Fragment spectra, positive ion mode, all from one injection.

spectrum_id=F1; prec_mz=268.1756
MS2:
99.081;3
111.080;4
117.054;31 = C5H9O3+
117.092;15 = C6H13O2+
118.092;3
135.076;4
139.075;2
141.089;3
157.086;3
169.118;2
175.098;15 = C8H15O4+ (loss of C3H11NO2)
175.134;2
176.103;4
177.106;2
190.070;3
191.109;3
193.107;2
213.113;9
214.117;8
221.158;4
231.096;4
231.124;9
232.129;18
233.122;3
249.133;5
249.156;8
251.149;100 = C11H23O6+ (loss of NH3)
252.152;11
END
Ion formula probably C11H26NO6+. This ion alone may not settle the call. (p = 0.77). It comes off at 2.7 min.

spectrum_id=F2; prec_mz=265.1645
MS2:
75.044;2
103.074;13 = C5H11O2+
115.076;5 = C6H11O2+
117.090;12 = C6H13O2+
131.070;100 = C6H11O3+
132.074;10
135.102;5 = C6H15O3+
149.079;3
175.133;10 = C9H19O3+ (loss of C3H6O3)
189.114;9
219.159;9 = C11H23O4+ (loss of CH2O2)
231.157;3
249.115;9
249.177;2
265.163;42 = C12H25O6+ (precursor)
END
Ion formula probably C12H25O6+. (p = 0.61). It comes off at 2.9 min.
Candidates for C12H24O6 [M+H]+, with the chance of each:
  CC(O)COC(C)COC(C)COC(C)C(=O)O (in silico) 0.09
  2-[2-(2-hydroxypropoxy)propoxy]propyl 2-hydroxypropanoate, CC(O)COC(C)COC(C)COC(=O)C(C)O 0.07
  18-Crown-6, C1COCCOCCOCCOCCOCCO1 0.03
  something else 0.81

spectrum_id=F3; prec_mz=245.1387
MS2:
97.102;3 = C7H13+
107.087;1
125.096;8 = C8H13O+
126.095;1
131.067;1
133.104;1
135.081;1 = C9H11O+
153.090;1
163.112;1 = C11H15O+ (loss of CH6O4)
171.104;2
183.103;1
189.113;13 = C9H17O4+ (loss of C3H4O)
190.113;2
191.113;1
209.110;1
211.132;1
227.128;12 = C12H19O4+ (loss of H2O)
228.129;2
229.147;1
245.138;100 = C12H21O5+ (precursor)
END
Ion formula C12H21O5+; adduct and structure open. (p = 0.96). It comes off at 3.0 min.

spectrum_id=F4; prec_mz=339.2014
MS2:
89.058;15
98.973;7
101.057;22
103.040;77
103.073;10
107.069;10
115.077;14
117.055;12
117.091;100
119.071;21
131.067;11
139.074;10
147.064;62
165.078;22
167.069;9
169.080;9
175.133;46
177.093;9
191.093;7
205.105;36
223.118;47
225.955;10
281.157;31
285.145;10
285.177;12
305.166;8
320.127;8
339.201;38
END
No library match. Formula candidates: C15H31O8+ (score 0.52, explains 48%). If right, neutral C15H30O8, [M+H]+. If C15H31O8+: main product ions: 223.118 C9H19O6+, 175.133 C9H19O3+, 147.064 C6H11O4+, 119.071 C5H11O3+, 117.091 C6H13O2+, 117.055 C5H9O3+, 103.040 C4H7O3+. It comes off at 3.0 min.

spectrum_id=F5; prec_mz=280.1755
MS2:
97.101;5 = C7H13+
125.096;14 = C8H13O+
143.108;2
171.103;12 = C9H15O3+
189.113;27 = C9H17O4+ (loss of C3H9NO2)
190.117;2
227.128;62 = C12H19O4+ (loss of 2 H2O + NH3)
228.131;8
245.138;100 = C12H21O5+ (loss of H2O + NH3)
246.143;16
263.149;19 = C12H23O6+ (loss of NH3)
264.154;3
END
Tentatively the lipid MG 9:1;O2 (C12H22O6, [M+NH4]+). (p = 0.55). It comes off at 3.2 min.

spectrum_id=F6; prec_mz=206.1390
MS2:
83.087;2
84.086;2
97.101;5 = C7H13+
99.048;2
117.070;3
125.097;8
143.108;4
145.065;4
171.099;12
173.059;10
174.068;2
189.052;5
189.113;100 = C9H17O4+ (loss of NH3)
190.115;11
206.139;5 = C9H20NO4+ (precursor)
END
Ion formula probably C9H20NO4+. This ion alone may not settle the call. (p = 0.75). It comes off at 3.3 min.

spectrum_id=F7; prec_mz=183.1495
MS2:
95.046;3
100.076;6 = C5H10NO+ (loss of C5H9N)
119.084;3
123.078;2
156.138;100 = C9H18NO+ (loss of HCN)
157.142;8
165.093;5
183.150;77 = C10H19N2O+ (precursor)
END
Ion formula probably C10H19N2O+. The call may need more than this one scan. (p = 0.69). It comes off at 3.3 min.

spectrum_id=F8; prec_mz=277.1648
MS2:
81.070;6 = C6H9+
93.072;8
97.065;12 = C6H9O+
99.081;100 = C6H11O+
100.084;15
101.096;8 = C6H13O+
103.039;34 = C4H7O3+
105.031;6
115.076;6 = C6H11O2+
125.062;12
135.082;6
149.131;6
151.088;10
157.123;49 = C9H17O2+
161.082;16 = C7H13O4+
171.081;6
176.061;6
179.093;13
195.067;8
205.119;7
210.111;7
211.077;18
213.111;6 = C11H17O4+ (loss of C2H8O2)
225.091;18
237.090;9
241.147;24
259.163;12
260.164;7
END
C13H25O6+; most likely C13H24O6 as [M+H]+. No structure assigned. This scan alone may not settle the call. (p = 0.74). It comes off at 3.6 min.
Candidates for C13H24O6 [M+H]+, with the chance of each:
  3-(3-carboxyoxypropoxy)propyl 2,2-dimethylbutanoate, CCC(C)(C)C(=O)OCCCOCCCOC(=O)O 0.11
  CCC1(CO)COC2(OC1)OCC(CC)(CO)CO2 0.05
  4-[3-(2,2-dimethylbutanoyloxy)propylperoxy]butanoic acid, CCC(C)(C)C(=O)OCCCOOCCCC(=O)O 0.05
  something else 0.79

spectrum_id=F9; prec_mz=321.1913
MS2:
99.080;95 = C6H11O+
101.060;6 = C5H9O2+
101.097;9 = C6H13O+
103.039;57 = C4H7O3+
113.060;6 = C6H9O2+
119.071;7 = C5H11O3+
123.118;7
127.078;6
131.070;7 = C6H11O3+
137.061;5
147.064;22
157.122;100 = C9H17O2+
158.125;18
159.099;8
165.076;12 = C6H13O5+
169.086;7 = C9H13O3+
201.152;8
205.110;22
206.109;6
221.161;5
223.113;21
245.170;5
263.149;19 = C12H23O6+ (loss of C3H6O)
281.163;7
285.212;8
303.189;5
305.186;6
305.207;6
END
Ion formula probably C15H29O7+. (p = 0.61). It comes off at 3.8 min.

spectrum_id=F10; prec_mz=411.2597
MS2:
103.039;31 = C4H7O3+
103.077;8
115.074;7
117.054;14 = C5H9O3+
117.091;100 = C6H13O2+
123.080;5 = C8H11O+
161.081;19 = C7H13O4+
165.124;6
175.099;6
175.133;79 = C9H19O3+
176.137;7
179.091;7 = C7H15O5+
207.140;7
219.124;7 = C10H19O5+
233.174;35 = C12H25O4+
234.181;6
237.131;17 = C10H21O6+
295.177;7 = C13H27O7+
297.156;6
359.261;9
375.255;5
377.274;6
391.216;5
395.230;7 = C18H35O9+ (loss of CH4)
395.268;6
409.220;10
409.254;12
411.260;32 = C19H39O9+ (precursor)
END
Ion formula probably C19H39O9+. (p = 0.71). It comes off at 3.8 min.

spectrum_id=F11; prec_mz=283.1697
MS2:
95.052;3
107.049;100 = C7H7O+
107.085;4 = C8H11+
108.056;10 = C7H8O+•
109.065;3
114.057;4
123.044;3
147.080;12 = C10H11O+
169.065;3
175.119;5
177.088;3
187.111;4
189.104;3
189.128;18 = C13H17O+ (loss of C6H6O)
195.101;4
198.067;4
211.072;13
221.122;4
225.089;4
226.094;3
229.074;4
235.167;4
236.179;4
265.152;11
265.206;5
267.156;5
281.159;7
283.169;59 = C19H23O2+ (precursor)
END
C19H23O2+; most likely C19H22O2 as [M+H]+. No structure assigned. (p = 0.77). It comes off at 3.8 min.

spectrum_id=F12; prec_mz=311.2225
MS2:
99.080;10 = C6H11O+
107.086;12 = C8H11+
117.091;26 = C6H13O2+
123.080;13 = C8H11O+
125.096;16 = C8H13O+
127.073;10
127.112;9 = C8H15O+
135.081;16 = C9H11O+
155.107;30 = C9H15O2+
165.128;11 = C11H17O+
169.122;9 = C10H17O2+
173.134;10
189.128;15
193.158;17 = C13H21O+
207.140;9
208.145;8
209.117;17 = C12H17O3+
211.170;66 = C13H23O2+
212.175;14
221.155;9
257.189;16 = C18H25O+ (loss of 3 H2O)
275.200;39 = C18H27O2+ (loss of 2 H2O)
276.207;15 = C18H28O2+•
293.211;100 = C18H29O3+ (loss of H2O)
294.216;12
295.191;26 = C17H27O4+ (loss of CH4)
309.225;42
311.223;62 = C18H31O4+ (precursor)
END
C18H31O4+; most likely C18H30O4 as [M+H]+. No structure assigned. (p = 0.74). It comes off at 3.9 min.

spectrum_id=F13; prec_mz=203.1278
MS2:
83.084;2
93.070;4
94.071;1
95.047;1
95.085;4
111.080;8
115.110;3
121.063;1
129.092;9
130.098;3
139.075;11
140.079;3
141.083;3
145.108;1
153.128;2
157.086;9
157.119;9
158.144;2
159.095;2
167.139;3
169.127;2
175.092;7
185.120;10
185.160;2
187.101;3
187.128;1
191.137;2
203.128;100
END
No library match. No formula scored well. Mass differences fit C2H6O to 157.086. By mass alone: 153.128 C10H17O+, 129.092 C7H13O2+, 95.085 C7H11+. It comes off at 4.1 min.

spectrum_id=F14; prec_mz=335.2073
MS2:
87.043;8 = C4H7O2+
97.065;5 = C6H9O+
99.081;72 = C6H11O+
101.094;8
103.038;23 = C4H7O3+
113.057;5
115.073;15
117.092;5 = C6H13O2+
123.078;8
157.123;100 = C9H17O2+
158.127;8
161.080;13 = C7H13O4+
170.103;5
175.131;6 = C9H19O3+
191.085;5
198.137;5
201.117;7
215.163;9 = C12H23O3+
219.117;11
237.137;13
247.077;5
277.176;5
281.211;6
298.217;5
317.208;8
319.194;6
325.205;6
333.208;8
END
C16H31O7+; most likely C16H30O7 as [M+H]+. No structure assigned. (p = 0.81). It comes off at 4.1 min.

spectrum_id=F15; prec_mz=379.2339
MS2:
89.060;6 = C4H9O2+
97.100;4
99.080;53 = C6H11O+
101.097;9
103.038;13 = C4H7O3+
115.074;8
119.070;6 = C5H11O3+
125.101;4
133.090;5
143.106;6 = C8H15O2+
147.065;6 = C6H11O4+
153.093;4
157.122;100 = C9H17O2+
158.126;9
165.080;4
175.132;4
177.112;4
205.107;14 = C9H17O5+
215.129;6 = C11H19O4+
215.161;9
216.131;4
217.144;9 = C11H21O4+
223.118;15 = C9H19O6+
263.141;4
359.242;15
360.248;12
361.241;4
377.240;9
END
Ion formula probably C18H35O8+. This scan alone may not settle the call. (p = 0.72). It comes off at 4.2 min.

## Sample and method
Acquired on: maXis
Study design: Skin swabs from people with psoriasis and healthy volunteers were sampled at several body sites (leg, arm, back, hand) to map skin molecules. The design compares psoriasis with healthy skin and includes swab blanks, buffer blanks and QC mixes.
Sample: run type: blank
Dataset: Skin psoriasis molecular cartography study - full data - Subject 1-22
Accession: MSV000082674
